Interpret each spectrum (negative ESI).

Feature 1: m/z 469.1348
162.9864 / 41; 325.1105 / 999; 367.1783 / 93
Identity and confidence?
Tentative composition C21H25O12-. A better scan would help confirm this. RT = 2803 s Collision energy 35.

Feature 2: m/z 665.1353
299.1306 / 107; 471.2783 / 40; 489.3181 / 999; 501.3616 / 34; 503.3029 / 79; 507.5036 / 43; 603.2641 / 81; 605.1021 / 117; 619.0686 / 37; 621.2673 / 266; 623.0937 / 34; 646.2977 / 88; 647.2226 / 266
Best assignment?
Tentative composition C29H29O18-. A better scan would help confirm this. Some main peaks are unassigned, so the spectrum may be mixed. RT = 2805 s Collision energy 35.

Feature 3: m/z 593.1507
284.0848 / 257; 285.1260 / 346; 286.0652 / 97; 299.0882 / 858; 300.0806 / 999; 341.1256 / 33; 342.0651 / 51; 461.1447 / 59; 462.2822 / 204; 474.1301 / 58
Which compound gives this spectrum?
Tentative composition C27H29O15-. RT = 2798 s Collision energy 35.

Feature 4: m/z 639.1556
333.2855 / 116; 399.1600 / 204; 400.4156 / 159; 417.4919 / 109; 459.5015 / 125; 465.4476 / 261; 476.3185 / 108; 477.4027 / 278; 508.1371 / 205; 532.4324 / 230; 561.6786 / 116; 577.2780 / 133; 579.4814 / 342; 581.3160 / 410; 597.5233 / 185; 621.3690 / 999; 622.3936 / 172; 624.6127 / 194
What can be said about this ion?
Tentative composition C28H31O17-. A better scan would help confirm this. Some main peaks are unassigned, so the spectrum may be mixed. RT = 2799 s Collision energy 35.

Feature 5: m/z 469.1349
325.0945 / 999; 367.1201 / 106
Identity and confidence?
Tentative composition C21H25O12-. A better scan would help confirm this. RT = 2807 s Collision energy 35.

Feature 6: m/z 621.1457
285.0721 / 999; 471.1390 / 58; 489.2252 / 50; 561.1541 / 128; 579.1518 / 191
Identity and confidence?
Tentative composition C28H29O16-. Estimated probability 0.53. RT = 2807 s Collision energy 35.

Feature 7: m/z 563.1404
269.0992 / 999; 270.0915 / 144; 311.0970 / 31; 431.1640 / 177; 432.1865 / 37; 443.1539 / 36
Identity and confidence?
The ion is C26H27O14-. A better scan would help confirm this. RT = 2806 s Collision energy 35.

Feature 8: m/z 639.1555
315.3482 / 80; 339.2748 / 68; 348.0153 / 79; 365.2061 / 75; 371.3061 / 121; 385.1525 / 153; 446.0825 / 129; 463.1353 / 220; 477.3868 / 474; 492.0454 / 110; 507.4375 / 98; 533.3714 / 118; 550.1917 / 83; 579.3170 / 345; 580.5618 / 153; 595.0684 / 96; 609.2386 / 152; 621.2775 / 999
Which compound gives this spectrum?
Tentative composition C28H31O17-. A better scan would help confirm this. Some main peaks are unassigned, so the spectrum may be mixed. RT = 2801 s Collision energy 35.

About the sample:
Listed for the study as a whole: Petroselinum crispum, blank sample
Instrument: LTQ-FT (Thermo Fisher Scientific)
Sample metadata: treatment: greenhouse grown, 15N labeled; cultivar: Paramount; organism: Petroselinum crispum; tissue: shoot
Title: LC-MS analysis of parsley
